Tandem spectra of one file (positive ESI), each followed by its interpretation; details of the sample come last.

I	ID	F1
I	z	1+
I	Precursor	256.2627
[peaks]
(56.0658, 1)
(57.0699, 3) C4H9+
(60.0808, 1) C3H10N+
(71.0855, 2) C5H11+
(74.0600, 2) C3H8NO+
(83.0855, 1) C6H11+
(88.0755, 6) C4H10NO+
(97.1010, 1) C7H13+
(102.0912, 5) C5H12NO+
(110.1044, 1)
(116.1064, 2) C6H14NO+
(218.0379, 1)
(232.0919, 1)
(256.2629, 100) C16H34NO+ (precursor)
END
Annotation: [M+H]+ of C16H33NO; probably Palmitamide, CCCCCCCCCCCCCCCC(N)=O or a near isomer. Class: Fatty Acyls. (p = 0.85). Retention 471 s.
Candidates for C16H33NO [M+H]+, with the chance of each: 85% Palmitamide, CCCCCCCCCCCCCCCC(N)=O | 15% other

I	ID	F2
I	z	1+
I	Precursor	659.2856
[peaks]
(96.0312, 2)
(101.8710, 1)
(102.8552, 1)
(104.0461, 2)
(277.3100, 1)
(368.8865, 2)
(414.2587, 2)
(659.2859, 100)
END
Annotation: Tentative composition C33H50NaO8P2+. This ion alone may not settle the call. Retention 474 s.

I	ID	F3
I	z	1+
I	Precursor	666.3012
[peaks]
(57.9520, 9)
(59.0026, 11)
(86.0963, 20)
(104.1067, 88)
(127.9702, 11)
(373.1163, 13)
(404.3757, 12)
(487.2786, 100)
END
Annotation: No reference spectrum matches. No formula scored well. Fragments with one fitting formula: 104.1067 C5H14NO+, 86.0963 C5H12N+. Often a marker: 104.1067 (choline), 86.0963 (leucine or isoleucine immonium); isomers are possible. Retention 477 s.

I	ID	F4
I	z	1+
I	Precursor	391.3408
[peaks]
(57.0700, 48) C4H9+
(71.0854, 42) C5H11+
(85.1008, 16) C6H13+
(89.0595, 100)
(133.0859, 21)
(149.0231, 36)
(156.9987, 16)
(164.9202, 12)
(172.9930, 23)
(195.1227, 11) C8H19O5+
(251.0463, 21)
(272.7625, 9)
END
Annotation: Tentatively 2-[2-[2-(2-tetradecoxyethoxy)ethoxy]ethoxy]ethanol, CCCCCCCCCCCCCCOCCOCCOCCOCCO or a related isomer (C22H46O5, [M+H]+). (p = 0.52). Retention 478 s.
Candidates for C22H46O5 [M+H]+, with the chance of each: 44% 2-[2-[2-(2-tetradecoxyethoxy)ethoxy]ethoxy]ethanol, CCCCCCCCCCCCCCOCCOCCOCCOCCO | 56% other

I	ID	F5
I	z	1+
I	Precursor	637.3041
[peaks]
(57.0700, 22) C4H9+
(83.0491, 9) C5H7O+
(147.1164, 17) C11H15+
(239.0458, 10) C11H12O4P+
(295.1089, 3)
(337.0229, 61) C11H15O8P2+
(337.0643, 3)
(393.0851, 40) C15H23O8P2+
(413.0523, 2)
(469.1160, 19) C21H27O8P2+
(525.1790, 66) C25H35O8P2+
(581.2414, 100) C29H43O8P2+
(637.3049, 10) C33H51O8P2+ (precursor)
END
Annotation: Tentatively CC(C)(C)c1ccc(OP2(=O)OCC3(CO2)COP(=O)(Oc2ccc(C(C)(C)C)cc2C(C)(C)C)OC3)c(C(C)(C)C)c1 (C33H50O8P2, [M+H]+). Class: Organic phosphoric acids and derivatives. (p = 0.65). Retention 474 s.
Candidates for C33H50O8P2 [M+H]+, with the chance of each: 65% CC(C)(C)c1ccc(OP2(=O)OCC3(CO2)COP(=O)(Oc2ccc(C(C)(C)C)cc2C(C)(C)C)OC3)c(C(C)(C)C)c1 | 35% other

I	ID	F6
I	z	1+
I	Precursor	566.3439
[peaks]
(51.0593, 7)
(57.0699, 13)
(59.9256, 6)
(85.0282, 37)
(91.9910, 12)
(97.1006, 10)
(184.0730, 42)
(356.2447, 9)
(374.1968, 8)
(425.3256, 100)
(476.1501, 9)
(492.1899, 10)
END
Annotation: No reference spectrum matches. No formula scored well. Mass differences fit C2H8NO4P to 425.3256. Fragments with one fitting formula: 97.1006 C7H13+, 85.0282 C4H5O2+, 57.0699 C4H9+. Retention 472 s.

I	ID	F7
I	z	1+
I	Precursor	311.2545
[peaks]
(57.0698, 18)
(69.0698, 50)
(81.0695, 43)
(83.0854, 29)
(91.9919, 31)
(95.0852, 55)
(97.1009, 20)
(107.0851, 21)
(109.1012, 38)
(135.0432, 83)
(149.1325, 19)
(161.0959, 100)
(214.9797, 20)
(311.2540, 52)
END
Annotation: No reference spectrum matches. No formula scored well. Fragments with one fitting formula: 109.1012 C8H13+, 107.0851 C8H11+, 97.1009 C7H13+, 95.0852 C7H11+, 83.0854 C6H11+, 81.0695 C6H9+, 69.0698 C5H9+, 57.0698 C4H9+. Retention 472 s.

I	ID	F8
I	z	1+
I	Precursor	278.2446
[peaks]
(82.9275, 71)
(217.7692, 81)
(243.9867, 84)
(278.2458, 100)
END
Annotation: Ion formula C16H33NNaO+; adduct and structure open. This ion alone may not settle the call. Some main peaks are unassigned, so the spectrum may be mixed. Retention 474 s.

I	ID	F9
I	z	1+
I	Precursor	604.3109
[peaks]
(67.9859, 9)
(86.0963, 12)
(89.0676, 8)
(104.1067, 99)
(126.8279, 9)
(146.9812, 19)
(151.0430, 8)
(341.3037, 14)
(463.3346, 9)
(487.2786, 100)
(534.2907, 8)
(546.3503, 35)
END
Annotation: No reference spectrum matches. No formula scored well. Fragments with one fitting formula: 104.1067 C5H14NO+, 86.0963 C5H12N+. Often a marker: 104.1067 (choline); isomers are possible. Retention 476 s.

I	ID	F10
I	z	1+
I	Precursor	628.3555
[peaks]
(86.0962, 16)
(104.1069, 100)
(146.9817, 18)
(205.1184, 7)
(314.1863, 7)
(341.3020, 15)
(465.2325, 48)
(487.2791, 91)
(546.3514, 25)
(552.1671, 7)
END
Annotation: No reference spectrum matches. No formula scored well. Fragments with one fitting formula: 104.1069 C5H14NO+, 86.0962 C5H12N+. Often a marker: 104.1069 (choline), 86.0962 (leucine or isoleucine immonium); isomers are possible. Retention 475 s.

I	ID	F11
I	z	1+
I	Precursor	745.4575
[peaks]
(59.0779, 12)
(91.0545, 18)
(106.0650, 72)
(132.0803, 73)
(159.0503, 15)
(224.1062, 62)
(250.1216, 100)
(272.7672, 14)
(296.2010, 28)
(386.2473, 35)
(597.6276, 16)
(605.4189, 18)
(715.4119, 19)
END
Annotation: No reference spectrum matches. No formula scored well. Fragments with one fitting formula: 132.0803 C9H10N+, 106.0650 C7H8N+, 91.0545 C7H7+. Often a marker: 91.0545 (benzyl or tropylium); isomers are possible. Retention 480 s.

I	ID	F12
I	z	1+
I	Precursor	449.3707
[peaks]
(53.9209, 11)
(57.0526, 9)
(61.0503, 10)
(66.0900, 10)
(68.0911, 12)
(126.0523, 71) C4H9NNaO2+
(161.1232, 13)
(306.8513, 18)
(324.3269, 23)
(346.3060, 50) C21H41NNaO+
(391.3643, 81) C23H48N2NaO+
(449.3726, 100) C25H50N2NaO3+ (precursor)
END
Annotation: Tentatively carboxymethyl-dimethyl-[3-(octadecanoylamino)propyl]azanium, CCCCCCCCCCCCCCCCCC(=O)NCCC[N+](C)(C)CC(=O)[O-] or a related isomer (C25H50N2O3, [M+Na]+). (p = 0.56). Retention 472 s.
Candidates for C25H50N2O3 [M+Na]+, with the chance of each: 56% carboxymethyl-dimethyl-[3-(octadecanoylamino)propyl]azanium, CCCCCCCCCCCCCCCCCC(=O)NCCC[N+](C)(C)CC(=O)[O-] | 44% other

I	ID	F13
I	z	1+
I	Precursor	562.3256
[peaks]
(82.0652, 13) C5H8N+
(86.0962, 33) C5H12N+
(89.0893, 11)
(95.0854, 12) C7H11+
(104.1067, 87) C5H14NO+
(124.0753, 100) C7H10NO+
(167.8055, 12)
(180.0424, 21)
(341.3043, 24) C21H41O3+
(395.3158, 26) C24H43O4+
(479.8735, 14)
END
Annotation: Likely the lipid LPC 18:0 (C26H54NO7P, [M+K]+). This ion alone may not settle the call. (p = 0.71). Retention 476 s.

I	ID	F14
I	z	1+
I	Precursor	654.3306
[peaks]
(57.0699, 10) C4H9+
(83.0489, 3)
(147.1164, 7) C11H15+
(239.0461, 5) C11H12O4P+
(337.0226, 25) C11H15O8P2+
(393.0850, 25) C15H23O8P2+
(469.1164, 13) C21H27O8P2+
(525.1794, 46) C25H35O8P2+
(581.2412, 100) C29H43O8P2+
(637.3036, 32) C33H51O8P2+
END
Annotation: Tentatively CC(C)(C)c1ccc(OP2(=O)OCC3(CO2)COP(=O)(Oc2ccc(C(C)(C)C)cc2C(C)(C)C)OC3)c(C(C)(C)C)c1 (C33H50O8P2, [M+NH4]+). Class: Organic phosphoric acids and derivatives. (p = 0.66). Retention 474 s.
Candidates for C33H50O8P2 [M+NH4]+, with the chance of each: 66% CC(C)(C)c1ccc(OP2(=O)OCC3(CO2)COP(=O)(Oc2ccc(C(C)(C)C)cc2C(C)(C)C)OC3)c(C(C)(C)C)c1 | 34% other

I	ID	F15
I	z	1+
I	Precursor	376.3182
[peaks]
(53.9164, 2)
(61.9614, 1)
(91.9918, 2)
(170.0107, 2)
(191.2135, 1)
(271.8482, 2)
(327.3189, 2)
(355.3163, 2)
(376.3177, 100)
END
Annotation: Ion formula C22H43NNaO2+; adduct and structure open. This ion alone may not settle the call. Retention 481 s.

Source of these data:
Source: Homo sapiens
MS platform: Thermo Q Exactive Orbitrap
Sample metadata: genotype: wild type; time: 24 hours; material: lung cancer cells; method: reversed phase C18, positive mode; strain: A549; chromatography: Reversed phase; Phenomenex Kinetex C18 (150 x 2.1mm,2.6um)
Title: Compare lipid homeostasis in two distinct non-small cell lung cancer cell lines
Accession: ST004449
